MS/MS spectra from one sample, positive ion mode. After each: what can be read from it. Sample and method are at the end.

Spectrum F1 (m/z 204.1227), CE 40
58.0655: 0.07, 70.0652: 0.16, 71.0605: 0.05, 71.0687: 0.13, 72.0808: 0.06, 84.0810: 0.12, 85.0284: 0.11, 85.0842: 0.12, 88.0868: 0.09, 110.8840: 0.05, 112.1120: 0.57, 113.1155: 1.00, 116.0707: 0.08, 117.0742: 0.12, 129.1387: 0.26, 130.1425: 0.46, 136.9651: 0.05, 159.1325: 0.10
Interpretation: Composition C9H18NO4+; not identified further. Some main peaks are unassigned, so the spectrum may be mixed. The spectrum may be mixed. RT 12.0 min.

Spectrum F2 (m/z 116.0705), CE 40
70.0652: 1.00 C4H8N+ pyrrolinium (proline/pyrrolidine immonium), 116.0706: 0.29 C5H10NO2+ precursor
Interpretation: Likely Proline, O=C(O)C1CCCN1 (C5H9NO2, [M+H]+). RT 12.0 min.
Chance of each structure for C5H9NO2 [M+H]+: Proline, O=C(O)C1CCCN1, p=77% | other, p=23%

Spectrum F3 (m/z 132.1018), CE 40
69.0700: 0.07 C5H9+ (CH5NO2 lost), 86.0964: 1.00 C5H12N+ (CH2O2 lost)
Interpretation: Ion C6H14NO2+, likely [M+H]+ of C6H13NO2; structure open. RT 11.9 min.
Chance of each structure for C6H13NO2 [M+H]+: Isoleucine, CCC(C)C(N)C(=O)O, p=30% | Leucine, CC(C)CC(N)C(=O)O, p=8% | other, p=62%

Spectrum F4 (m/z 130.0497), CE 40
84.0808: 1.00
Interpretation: Ion formula probably C5H8NO3+. Some main peaks are unassigned, so the spectrum may be mixed. The spectrum may be mixed. RT 12.2 min.

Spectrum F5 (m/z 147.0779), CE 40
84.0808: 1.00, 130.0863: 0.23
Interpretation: Low-mass fragments fit 84.0808 C5H10N+. The spectrum may be mixed. RT 11.9 min.

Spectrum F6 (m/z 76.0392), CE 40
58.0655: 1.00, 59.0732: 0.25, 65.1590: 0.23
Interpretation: Composition C2H6NO2+; not identified further. Some main peaks are unassigned, so the spectrum may be mixed. RT 12.0 min.

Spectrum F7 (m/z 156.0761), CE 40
58.0654: 0.09 C3H8N+ (C3H2N2O2 lost), 60.0568: 0.46, 63.0176: 0.19, 70.0651: 0.09 C4H8N+ (C2H2N2O2 lost), 91.0397: 0.08, 93.0447: 0.05 C5H5N2+ (CH5NO2 lost), 95.0603: 0.07 C5H7N2+ (CH3NO2 lost), 107.0656: 0.10, 109.0634: 0.27 C5H7N3+•, 110.0713: 1.00 C5H8N3+ histidine immonium, 114.0661: 0.07 C4H8N3O+ (C2H2O lost), 115.0866: 0.08, 138.0486: 0.19, 156.0772: 0.07 C6H10N3O2+ precursor
Interpretation: Likely histidine, NC(Cc1c[nH]cn1)C(=O)O (C6H9N3O2, [M+H]+). The spectrum may be mixed. RT 11.9 min.
Chance of each structure for C6H9N3O2 [M+H]+: histidine, NC(Cc1c[nH]cn1)C(=O)O, p=82% | other, p=18%

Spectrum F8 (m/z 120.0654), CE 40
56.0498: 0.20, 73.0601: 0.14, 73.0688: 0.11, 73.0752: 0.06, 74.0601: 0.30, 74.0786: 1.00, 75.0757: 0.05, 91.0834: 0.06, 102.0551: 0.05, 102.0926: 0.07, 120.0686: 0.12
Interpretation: Composition C4H10NO3+; not identified further. Some main peaks are unassigned, so the spectrum may be mixed. The spectrum may be mixed. RT 12.1 min.

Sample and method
Organism: Mus musculus
Acquired on: Thermo Q Exactive Orbitrap
Treatment: vehicle (saline, oral gavage)
Material: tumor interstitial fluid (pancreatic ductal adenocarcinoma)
Time: 2 hours after treatment
Sample: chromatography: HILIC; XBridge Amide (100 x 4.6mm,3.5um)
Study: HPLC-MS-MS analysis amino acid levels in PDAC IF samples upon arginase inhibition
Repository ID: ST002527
